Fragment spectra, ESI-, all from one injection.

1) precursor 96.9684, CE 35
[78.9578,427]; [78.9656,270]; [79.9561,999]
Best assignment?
Likely inorganic or metal-containing ion. A better scan would help confirm this. Confidence 0.78. The spectrum may be mixed. Elutes at 16.7 min.

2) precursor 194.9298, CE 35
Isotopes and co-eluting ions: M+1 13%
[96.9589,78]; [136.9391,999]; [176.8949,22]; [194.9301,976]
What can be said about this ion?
Likely inorganic or metal-containing ion. Confidence 0.80. Elutes at 16.7 min.

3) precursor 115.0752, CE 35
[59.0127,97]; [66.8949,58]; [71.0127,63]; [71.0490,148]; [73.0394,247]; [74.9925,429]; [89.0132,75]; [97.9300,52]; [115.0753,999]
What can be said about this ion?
Losses from the precursor: C4H8 to 59.0127. Low-mass fragments fit 73.0394 C2H5N2O-, 71.0127 C3H3O2-, 59.0127 C2H3O2-. Elutes at 16.7 min.

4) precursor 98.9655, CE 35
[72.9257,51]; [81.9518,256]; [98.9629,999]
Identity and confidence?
Likely inorganic or metal-containing ion. A better scan would help confirm this. Confidence 0.78. Elutes at 16.9 min.

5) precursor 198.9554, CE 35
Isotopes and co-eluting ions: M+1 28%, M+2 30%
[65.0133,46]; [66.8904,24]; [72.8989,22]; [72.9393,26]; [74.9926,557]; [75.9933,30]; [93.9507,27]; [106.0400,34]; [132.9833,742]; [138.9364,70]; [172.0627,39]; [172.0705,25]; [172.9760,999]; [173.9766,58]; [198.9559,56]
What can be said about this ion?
Likely inorganic or metal-containing ion. Confidence 0.80. Elutes at 16.9 min.

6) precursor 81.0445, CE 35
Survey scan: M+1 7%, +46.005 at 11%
[64.0180,60] = C4H2N- loss of NH3; [65.0133,179] = C3HN2- loss of CH4; [70.0842,11]; [81.0446,999] = C4H5N2- precursor
Best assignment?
Tentative composition C4H5N2-. Confidence 0.72. Elutes at 16.9 min.

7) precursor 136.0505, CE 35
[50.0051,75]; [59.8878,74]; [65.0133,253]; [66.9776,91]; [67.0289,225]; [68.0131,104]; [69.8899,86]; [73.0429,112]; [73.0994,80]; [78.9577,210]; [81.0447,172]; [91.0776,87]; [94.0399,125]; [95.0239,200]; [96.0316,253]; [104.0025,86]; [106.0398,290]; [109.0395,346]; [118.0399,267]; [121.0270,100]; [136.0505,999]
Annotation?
Losses from the precursor: H2O to 118.0399, HCN to 109.0395, CH2O to 106.0398, C2H2O to 94.0399. Low-mass fragments fit 118.0399 C6H4N3-, 109.0395 C5H5N2O-, 106.0398 C5H4N3-, 95.0239 C4H3N2O-, 94.0399 C4H4N3-, 81.0447 C4H5N2-, 68.0131 C3H2NO-, 67.0289 C3H3N2-. Elutes at 16.8 min.

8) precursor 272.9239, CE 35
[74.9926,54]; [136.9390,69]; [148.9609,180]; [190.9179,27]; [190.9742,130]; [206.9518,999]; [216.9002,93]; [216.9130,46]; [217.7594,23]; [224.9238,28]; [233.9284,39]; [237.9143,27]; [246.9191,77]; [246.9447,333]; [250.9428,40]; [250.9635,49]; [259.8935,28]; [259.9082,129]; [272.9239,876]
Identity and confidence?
Likely inorganic or metal-containing ion. Confidence 0.80. Elutes at 16.8 min.

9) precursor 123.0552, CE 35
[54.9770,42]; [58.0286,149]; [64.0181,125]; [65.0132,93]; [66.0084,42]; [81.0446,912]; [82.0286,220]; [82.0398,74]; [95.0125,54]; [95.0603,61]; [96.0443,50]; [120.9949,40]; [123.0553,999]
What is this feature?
Losses from the precursor: C2H2O to 81.0446. Low-mass fragments fit 96.0443 C5H6NO-, 95.0603 C5H7N2-, 82.0398 C3H4N3-, 82.0286 C4H4NO-, 81.0446 C4H5N2-, 64.0181 C4H2N-. Elutes at 16.8 min.

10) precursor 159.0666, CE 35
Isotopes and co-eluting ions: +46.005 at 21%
[65.0133,585] = C3HN2- loss of C5H6N2; [74.9926,784]; [76.9902,210]; [78.9177,999]; [89.0133,72]; [90.0085,106] = C4N3- loss of C4H7N; [90.9702,79]; [91.0289,144] = C5H3N2- loss of C3H4N2; [93.0527,201]; [106.0399,924] = C5H4N3- loss of C3H3N; [115.0755,85]; [116.0242,84]; [118.0399,293] = C6H4N3- loss of C2H3N; [118.9409,418]; [119.0478,246] = C6H5N3-•; [132.0557,565] = C7H6N3- loss of HCN; [132.9832,112]; [133.0508,80] = C6H5N4- loss of C2H2; [136.9516,90]; [144.0433,78]; [151.0375,81]; [159.0668,757] = C8H7N4- precursor
Best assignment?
Tentative composition C8H7N4-. The call may need more than this one scan. Confidence 0.72. Elutes at 16.6 min.

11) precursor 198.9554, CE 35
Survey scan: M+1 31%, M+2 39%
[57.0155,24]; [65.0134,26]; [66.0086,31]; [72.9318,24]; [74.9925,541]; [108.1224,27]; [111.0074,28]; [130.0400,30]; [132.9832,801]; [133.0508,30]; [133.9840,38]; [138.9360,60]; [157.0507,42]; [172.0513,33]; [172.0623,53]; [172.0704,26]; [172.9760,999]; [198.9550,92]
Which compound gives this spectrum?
Likely inorganic or metal-containing ion. Confidence 0.80. Elutes at 16.7 min.

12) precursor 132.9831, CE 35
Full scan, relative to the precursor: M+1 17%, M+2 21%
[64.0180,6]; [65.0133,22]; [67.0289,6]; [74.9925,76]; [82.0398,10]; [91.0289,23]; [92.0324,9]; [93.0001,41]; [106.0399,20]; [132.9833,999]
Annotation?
Unassigned. Elutes at 16.7 min.

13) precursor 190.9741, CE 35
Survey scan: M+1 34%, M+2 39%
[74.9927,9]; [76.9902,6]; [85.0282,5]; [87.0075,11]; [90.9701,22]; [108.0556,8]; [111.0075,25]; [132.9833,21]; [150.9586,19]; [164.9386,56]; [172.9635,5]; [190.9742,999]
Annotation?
Losses from the precursor: HPO3 to 111.0075. Low-mass fragments fit 111.0075 C5H3O3-, 87.0075 C3H3O3-. Elutes at 16.7 min.

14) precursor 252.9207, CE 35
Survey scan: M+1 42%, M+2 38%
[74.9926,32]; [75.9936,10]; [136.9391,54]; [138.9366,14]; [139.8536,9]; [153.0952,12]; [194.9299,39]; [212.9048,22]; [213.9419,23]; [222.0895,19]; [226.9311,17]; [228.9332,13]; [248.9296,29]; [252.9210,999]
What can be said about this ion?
Likely inorganic or metal-containing ion. A better scan would help confirm this. Confidence 0.78. Elutes at 16.8 min.

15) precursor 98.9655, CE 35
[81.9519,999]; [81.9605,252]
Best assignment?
Likely inorganic or metal-containing ion. A better scan would help confirm this. Confidence 0.78. Elutes at 16.7 min.

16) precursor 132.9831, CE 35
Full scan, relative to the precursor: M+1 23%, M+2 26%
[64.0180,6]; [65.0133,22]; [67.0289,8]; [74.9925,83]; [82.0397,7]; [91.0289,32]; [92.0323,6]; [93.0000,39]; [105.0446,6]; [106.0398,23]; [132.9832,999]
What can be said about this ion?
No annotation. Elutes at 16.9 min.

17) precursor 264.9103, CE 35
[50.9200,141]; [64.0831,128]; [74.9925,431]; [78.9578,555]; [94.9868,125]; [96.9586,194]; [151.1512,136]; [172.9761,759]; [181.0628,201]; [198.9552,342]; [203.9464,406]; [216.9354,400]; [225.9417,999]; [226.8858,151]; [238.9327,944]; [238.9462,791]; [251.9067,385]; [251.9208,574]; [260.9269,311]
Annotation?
Likely inorganic or metal-containing ion. Confidence 0.80. Elutes at 16.8 min.

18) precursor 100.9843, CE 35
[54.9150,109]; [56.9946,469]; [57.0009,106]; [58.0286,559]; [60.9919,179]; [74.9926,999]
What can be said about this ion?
Losses from the precursor: CO2 to 56.9946. The spectrum may be mixed. Elutes at 16.9 min.

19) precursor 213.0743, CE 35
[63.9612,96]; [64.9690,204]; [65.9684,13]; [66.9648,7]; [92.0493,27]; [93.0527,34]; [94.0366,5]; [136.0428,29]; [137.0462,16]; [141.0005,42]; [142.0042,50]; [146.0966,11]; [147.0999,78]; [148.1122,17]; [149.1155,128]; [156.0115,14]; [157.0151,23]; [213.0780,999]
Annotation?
Low-mass fragments fit 146.0966 C10H12N-, 92.0493 C6H6N-. The spectrum may be mixed. Elutes at 16.7 min.

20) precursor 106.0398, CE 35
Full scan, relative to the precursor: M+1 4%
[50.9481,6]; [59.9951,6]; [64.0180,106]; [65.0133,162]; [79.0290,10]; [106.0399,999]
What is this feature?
Low-mass fragments fit 79.0290 C4H3N2-, 64.0180 C4H2N-. Elutes at 16.7 min.

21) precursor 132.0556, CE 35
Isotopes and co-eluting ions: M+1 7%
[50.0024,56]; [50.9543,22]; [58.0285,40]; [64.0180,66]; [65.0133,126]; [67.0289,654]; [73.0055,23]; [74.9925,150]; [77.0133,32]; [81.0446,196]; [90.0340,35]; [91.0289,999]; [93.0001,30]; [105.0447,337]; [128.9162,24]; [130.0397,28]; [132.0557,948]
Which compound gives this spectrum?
Losses from the precursor: HCN to 105.0447. Low-mass fragments fit 105.0447 C6H5N2-, 91.0289 C5H3N2-, 64.0180 C4H2N-. Elutes at 16.8 min.

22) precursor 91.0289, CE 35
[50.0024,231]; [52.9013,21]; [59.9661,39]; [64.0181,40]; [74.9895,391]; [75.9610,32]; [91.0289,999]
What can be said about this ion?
Low-mass fragments fit 64.0181 C4H2N-. The spectrum may be mixed. Elutes at 16.8 min.

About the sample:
Mass spectrometer: Q Exactive
Study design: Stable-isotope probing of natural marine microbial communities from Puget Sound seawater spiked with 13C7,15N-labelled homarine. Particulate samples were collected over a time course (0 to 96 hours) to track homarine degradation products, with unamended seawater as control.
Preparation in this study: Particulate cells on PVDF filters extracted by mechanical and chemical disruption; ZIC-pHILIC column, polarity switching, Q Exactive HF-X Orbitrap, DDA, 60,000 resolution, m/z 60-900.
Run details: setting: Puget Sound seawater, 8 m depth, summer; dose: 90 nM; time: 48 hours; latitude and longitude as deposited: 48.15 N, 123.01 W; treatment: 13C7,15N-labelled homarine; material: marine particulate matter on filter; method: HILIC negative mode DDA
Data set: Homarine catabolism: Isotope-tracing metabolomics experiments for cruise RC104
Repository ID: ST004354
